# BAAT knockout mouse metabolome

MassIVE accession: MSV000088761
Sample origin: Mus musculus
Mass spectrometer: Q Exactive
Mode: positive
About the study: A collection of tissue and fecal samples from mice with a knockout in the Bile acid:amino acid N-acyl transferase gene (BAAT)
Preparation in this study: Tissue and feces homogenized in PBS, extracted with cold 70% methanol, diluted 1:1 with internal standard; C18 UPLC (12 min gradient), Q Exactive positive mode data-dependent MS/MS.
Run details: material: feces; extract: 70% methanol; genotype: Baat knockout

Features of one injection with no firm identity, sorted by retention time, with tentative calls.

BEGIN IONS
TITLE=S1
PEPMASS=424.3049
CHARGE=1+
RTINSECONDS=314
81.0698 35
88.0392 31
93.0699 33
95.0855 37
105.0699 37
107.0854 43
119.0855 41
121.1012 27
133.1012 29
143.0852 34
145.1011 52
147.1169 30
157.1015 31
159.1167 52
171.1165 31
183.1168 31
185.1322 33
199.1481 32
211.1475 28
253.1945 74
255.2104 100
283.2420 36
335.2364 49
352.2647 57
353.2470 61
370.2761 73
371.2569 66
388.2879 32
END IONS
Ion formula probably C24H42NO5+. May be an in-source fragment.
Assigned peaks: 371.2569 C24H35O3+ (2 H2O + NH3 lost); 353.2470 C24H33O2+ (H9NO3 lost); 335.2364 C24H31O+ (H11NO4 lost); 283.2420 C21H31+; 211.1475 C16H19+; 199.1481 C15H19+; 185.1322 C14H17+; 183.1168 C14H15+; 171.1165 C13H15+; 159.1167 C12H15+; 157.1015 C12H13+; 147.1169 C11H15+; 145.1011 C11H13+; 143.0852 C11H11+; 133.1012 C10H13+; 121.1012 C9H13+; 119.0855 C9H11+; 107.0854 C8H11+; 105.0699 C8H9+; 95.0855 C7H11+; 93.0699 C7H9+; 88.0392 C3H6NO2+; 81.0698 C6H9+

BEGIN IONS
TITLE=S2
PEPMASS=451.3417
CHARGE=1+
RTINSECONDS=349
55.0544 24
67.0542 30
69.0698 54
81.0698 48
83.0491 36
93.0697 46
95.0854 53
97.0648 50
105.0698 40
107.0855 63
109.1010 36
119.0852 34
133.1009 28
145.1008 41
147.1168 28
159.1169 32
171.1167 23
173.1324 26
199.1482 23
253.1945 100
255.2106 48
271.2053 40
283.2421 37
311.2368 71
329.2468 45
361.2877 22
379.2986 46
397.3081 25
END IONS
Ion formula C27H47O5+; adduct and structure open.
Assigned peaks: 379.2986 C27H39O+ (H8O4 lost); 361.2877 C27H37+ (H10O5 lost); 199.1482 C15H19+; 173.1324 C13H17+; 171.1167 C13H15+; 159.1169 C12H15+; 147.1168 C11H15+; 145.1008 C11H13+; 133.1009 C10H13+; 119.0852 C9H11+; 109.1010 C8H13+; 107.0855 C8H11+; 105.0698 C8H9+; 97.0648 C6H9O+; 95.0854 C7H11+; 93.0697 C7H9+; 83.0491 C5H7O+; 81.0698 C6H9+; 69.0698 C5H9+; 67.0542 C5H7+; 55.0544 C4H7+

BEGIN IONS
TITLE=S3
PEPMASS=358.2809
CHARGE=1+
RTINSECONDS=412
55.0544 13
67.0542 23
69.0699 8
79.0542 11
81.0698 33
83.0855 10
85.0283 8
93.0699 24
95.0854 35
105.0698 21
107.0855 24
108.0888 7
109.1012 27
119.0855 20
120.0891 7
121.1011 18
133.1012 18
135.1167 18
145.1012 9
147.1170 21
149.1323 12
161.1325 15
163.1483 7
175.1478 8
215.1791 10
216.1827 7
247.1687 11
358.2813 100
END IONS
Low-mass fragments fit 149.1323 C11H17+, 147.1170 C11H15+, 145.1012 C11H13+, 135.1167 C10H15+, 133.1012 C10H13+, 121.1011 C9H13+, 119.0855 C9H11+, 109.1012 C8H13+, 107.0855 C8H11+, 105.0698 C8H9+, 95.0854 C7H11+, 93.0699 C7H9+, 85.0283 C4H5O2+, 83.0855 C6H11+, 81.0698 C6H9+, 79.0542 C6H7+, 69.0699 C5H9+, 67.0542 C5H7+, 55.0544 C4H7+.

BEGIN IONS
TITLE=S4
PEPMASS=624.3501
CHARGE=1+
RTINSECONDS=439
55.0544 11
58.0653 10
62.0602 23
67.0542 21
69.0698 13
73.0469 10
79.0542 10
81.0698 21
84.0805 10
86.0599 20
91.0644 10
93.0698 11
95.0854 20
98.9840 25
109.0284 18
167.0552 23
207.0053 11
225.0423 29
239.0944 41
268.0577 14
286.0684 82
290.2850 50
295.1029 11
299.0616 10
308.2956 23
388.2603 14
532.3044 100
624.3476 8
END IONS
Low-mass fragments fit 109.0284 C6H5O2+, 95.0854 C7H11+, 93.0698 C7H9+, 86.0599 C4H8NO+, 84.0805 C5H10N+, 81.0698 C6H9+, 79.0542 C6H7+, 69.0698 C5H9+, 67.0542 C5H7+, 62.0602 C2H8NO+, 58.0653 C3H8N+, 55.0544 C4H7+.

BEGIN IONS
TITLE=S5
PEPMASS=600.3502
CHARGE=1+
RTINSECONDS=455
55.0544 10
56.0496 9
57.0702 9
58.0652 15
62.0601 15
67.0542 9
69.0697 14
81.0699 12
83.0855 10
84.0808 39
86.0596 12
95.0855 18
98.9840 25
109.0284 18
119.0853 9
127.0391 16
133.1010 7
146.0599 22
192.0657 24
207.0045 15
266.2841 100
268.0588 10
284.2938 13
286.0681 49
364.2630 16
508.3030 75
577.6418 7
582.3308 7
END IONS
Formula candidates: C27H55NO11P+, score 0.44; C32H51NNaO8+, score 0.12. Low-mass fragments fit 133.1010 C10H13+, 127.0391 C6H7O3+, 119.0853 C9H11+, 109.0284 C6H5O2+, 95.0855 C7H11+, 86.0596 C4H8NO+, 84.0808 C5H10N+, 83.0855 C6H11+, 81.0699 C6H9+, 69.0697 C5H9+, 67.0542 C5H7+, 62.0601 C2H8NO+, 58.0652 C3H8N+, 57.0702 C4H9+, 56.0496 C3H6N+, 55.0544 C4H7+. Possible markers: 84.0808 (lysine or pipecolate immonium).

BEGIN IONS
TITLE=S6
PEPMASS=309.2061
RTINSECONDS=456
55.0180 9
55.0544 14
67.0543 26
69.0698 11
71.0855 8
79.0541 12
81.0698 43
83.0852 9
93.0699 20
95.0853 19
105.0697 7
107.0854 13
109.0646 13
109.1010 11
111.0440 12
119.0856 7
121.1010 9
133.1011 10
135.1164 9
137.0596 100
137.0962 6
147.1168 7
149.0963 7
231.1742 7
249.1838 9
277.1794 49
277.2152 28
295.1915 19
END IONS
Ion C18H29O4+, likely [M+H]+ of C18H28O4; structure open.
Assigned peaks: 277.1794 C17H25O3+ (CH4O lost); 249.1838 C16H25O2+ (C2H4O2 lost); 231.1742 C16H23O+ (C2H6O3 lost); 149.0963 C10H13O+; 147.1168 C11H15+; 137.0962 C9H13O+; 137.0596 C8H9O2+; 135.1164 C10H15+; 133.1011 C10H13+; 121.1010 C9H13+; 119.0856 C9H11+; 111.0440 C6H7O2+; 109.1010 C8H13+; 109.0646 C7H9O+; 107.0854 C8H11+; 105.0697 C8H9+; 95.0853 C7H11+; 93.0699 C7H9+; 83.0852 C6H11+; 81.0698 C6H9+; 79.0541 C6H7+; 71.0855 C5H11+; 69.0698 C5H9+; 67.0543 C5H7+; 55.0544 C4H7+; 55.0180 C3H3O+

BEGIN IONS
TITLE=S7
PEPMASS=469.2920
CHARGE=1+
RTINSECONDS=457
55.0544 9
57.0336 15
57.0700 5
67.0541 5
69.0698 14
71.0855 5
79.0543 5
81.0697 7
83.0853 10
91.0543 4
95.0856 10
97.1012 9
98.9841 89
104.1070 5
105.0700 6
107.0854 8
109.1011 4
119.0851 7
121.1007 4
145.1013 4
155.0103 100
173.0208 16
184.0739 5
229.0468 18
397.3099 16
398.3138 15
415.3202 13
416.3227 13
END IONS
Likely the lipid LPG O-16:1 (C22H45O8P, [M+H]+).
Assigned peaks: 229.0468 C6H14O7P+; 173.0208 C3H10O6P+; 155.0103 C3H8O5P+; 119.0851 C9H11+; 109.1011 C8H13+; 107.0854 C8H11+; 105.0700 C8H9+; 98.9841 H4O4P+; 97.1012 C7H13+; 95.0856 C7H11+; 91.0543 C7H7+; 83.0853 C6H11+; 81.0697 C6H9+; 79.0543 C6H7+; 71.0855 C5H11+; 69.0698 C5H9+; 67.0541 C5H7+; 57.0700 C4H9+; 57.0336 C3H5O+; 55.0544 C4H7+

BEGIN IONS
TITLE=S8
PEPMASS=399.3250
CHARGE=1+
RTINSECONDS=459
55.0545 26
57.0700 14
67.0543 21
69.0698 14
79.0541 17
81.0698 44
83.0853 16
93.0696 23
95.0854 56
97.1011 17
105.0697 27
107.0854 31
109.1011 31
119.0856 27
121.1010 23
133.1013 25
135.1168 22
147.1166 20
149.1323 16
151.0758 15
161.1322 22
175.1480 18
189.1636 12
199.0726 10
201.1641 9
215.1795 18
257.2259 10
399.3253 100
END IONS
Ion C27H43O2+, likely [M+H-2H2O]+ of C27H46O4; structure open. Likely class: Steroids and steroid derivatives.
Assigned peaks: 399.3253 precursor; 257.2259 C19H29+; 215.1795 C16H23+; 201.1641 C15H21+; 189.1636 C14H21+; 175.1480 C13H19+; 161.1322 C12H17+; 151.0758 C9H11O2+; 149.1323 C11H17+; 147.1166 C11H15+; 135.1168 C10H15+; 133.1013 C10H13+; 121.1010 C9H13+; 119.0856 C9H11+; 109.1011 C8H13+; 107.0854 C8H11+; 105.0697 C8H9+; 97.1011 C7H13+; 95.0854 C7H11+; 93.0696 C7H9+; 83.0853 C6H11+; 81.0698 C6H9+; 79.0541 C6H7+; 69.0698 C5H9+; 67.0543 C5H7+; 57.0700 C4H9+; 55.0545 C4H7+
Candidates, with the chance of each: 3beta,7beta-Dihydroxy-5beta-cholestan-26-oic acid, CC(CCCC(C)C1CCC2C3C(O)CC4CC(O)CCC4(C)C3CCC12C)C(=O)O as [M+H-2H2O]+: 0.21; 3-hydroxy-5-cholestenoic acid, CC(CCCC(C)C1CCC2C3CC=C4CC(O)CCC4(C)C3CCC12C)C(=O)O as [M+H-H2O]+: 0.20; something else: 0.59

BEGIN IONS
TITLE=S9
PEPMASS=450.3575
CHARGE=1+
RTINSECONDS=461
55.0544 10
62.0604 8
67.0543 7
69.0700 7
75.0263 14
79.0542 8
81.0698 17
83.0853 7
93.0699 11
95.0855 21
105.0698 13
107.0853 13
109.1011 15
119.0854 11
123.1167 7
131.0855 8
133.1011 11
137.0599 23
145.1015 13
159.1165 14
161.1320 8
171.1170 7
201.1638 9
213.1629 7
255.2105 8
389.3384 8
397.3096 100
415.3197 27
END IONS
Ion C27H48NO4+, likely [M+NH4]+ of C27H44O4; structure open. Likely class: Steroids and steroid derivatives.
Assigned peaks: 415.3197 C27H43O3+ (H2O + NH3 lost); 397.3096 C27H41O2+ (2 H2O + NH3 lost); 213.1629 C16H21+; 201.1638 C15H21+; 171.1170 C13H15+; 161.1320 C12H17+; 159.1165 C12H15+; 145.1015 C11H13+; 137.0599 C8H9O2+; 133.1011 C10H13+; 131.0855 C10H11+; 123.1167 C9H15+; 119.0854 C9H11+; 109.1011 C8H13+; 107.0853 C8H11+; 105.0698 C8H9+; 95.0855 C7H11+; 93.0699 C7H9+; 83.0853 C6H11+; 81.0698 C6H9+; 79.0542 C6H7+; 69.0700 C5H9+; 67.0543 C5H7+; 55.0544 C4H7+
Candidates for C27H44O4 [M+NH4]+, with the chance of each: 3beta,7alpha-Dihydroxy-5-cholestenoate, CC(CCCC(C)C1CCC2C3C(O)C=C4CC(O)CCC4(C)C3CCC12C)C(=O)O: 0.17; CC(CCCC(C)C1CCC2C3=CCC4CC(O)CCC4(C)C3CC(O)C21C)C(=O)O (in silico): 0.03; something else: 0.80

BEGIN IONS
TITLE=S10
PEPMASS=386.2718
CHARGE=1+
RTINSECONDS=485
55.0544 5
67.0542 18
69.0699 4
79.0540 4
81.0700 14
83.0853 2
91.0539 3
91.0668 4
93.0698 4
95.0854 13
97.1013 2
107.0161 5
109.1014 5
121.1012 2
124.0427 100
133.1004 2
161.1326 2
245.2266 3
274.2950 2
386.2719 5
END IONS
Ion C21H40NO3S+, likely [M+H]+ of C21H39NO3S; structure open. Likely class: Carboxylic acids and derivatives. This scan alone may not settle the call.
Assigned peaks: 386.2719 precursor; 124.0427 C3H10NO2S+; 109.1014 C8H13+; 107.0161 C3H7O2S+; 95.0854 C7H11+; 81.0700 C6H9+; 79.0540 C6H7+; 69.0699 C5H9+; 67.0542 C5H7+; 55.0544 C4H7+

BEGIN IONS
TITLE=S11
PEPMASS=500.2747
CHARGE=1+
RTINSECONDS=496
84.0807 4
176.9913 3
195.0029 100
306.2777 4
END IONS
Ion C23H44NNaO7P+, likely [M+Na]+ of C23H44NO7P; structure open.
Assigned peaks: 195.0029 C3H9NaO6P+
Candidates for C23H44NO7P [M+Na]+, with the chance of each: GP-NAE 18:2, CCCCCC=CCC=CCCCCCCCC(=O)NCCOP(=O)(O)OCC(O)CO: 0.24; something else: 0.76

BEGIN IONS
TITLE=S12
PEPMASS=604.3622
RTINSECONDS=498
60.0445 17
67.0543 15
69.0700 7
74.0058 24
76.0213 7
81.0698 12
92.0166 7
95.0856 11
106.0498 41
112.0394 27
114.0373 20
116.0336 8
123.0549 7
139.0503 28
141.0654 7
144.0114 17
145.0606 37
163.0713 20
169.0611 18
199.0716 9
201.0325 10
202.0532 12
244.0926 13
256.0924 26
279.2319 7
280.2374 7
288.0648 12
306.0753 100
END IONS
Low-mass fragments fit 169.0611 C7H9N2O3+, 145.0606 C5H9N2O3+, 141.0654 C6H9N2O2+, 139.0503 C6H7N2O2+, 123.0549 C6H7N2O+, 116.0336 C4H6NO3+, 112.0394 C5H6NO2+, 106.0498 C3H8NO3+, 95.0856 C7H11+, 81.0698 C6H9+, 69.0700 C5H9+, 67.0543 C5H7+, 60.0445 C2H6NO+.

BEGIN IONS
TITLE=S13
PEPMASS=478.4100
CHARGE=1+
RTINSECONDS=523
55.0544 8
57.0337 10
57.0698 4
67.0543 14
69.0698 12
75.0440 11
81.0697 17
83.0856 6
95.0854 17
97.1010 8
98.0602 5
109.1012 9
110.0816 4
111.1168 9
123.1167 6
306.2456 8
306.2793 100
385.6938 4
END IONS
Ion formula probably C26H56NO6+. Another ion of the same compound would help confirm this.

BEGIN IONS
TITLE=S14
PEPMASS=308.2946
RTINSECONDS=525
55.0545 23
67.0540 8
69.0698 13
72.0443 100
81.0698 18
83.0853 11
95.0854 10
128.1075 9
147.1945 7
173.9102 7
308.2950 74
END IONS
Tentatively the lipid FA 18:2 amide of dimethylamine (C20H37NO, [M+H]+).
Assigned peaks: 308.2950 precursor; 128.1075 C7H14NO+; 95.0854 C7H11+; 83.0853 C6H11+; 81.0698 C6H9+; 72.0443 C3H6NO+; 69.0698 C5H9+; 67.0540 C5H7+; 55.0545 C4H7+
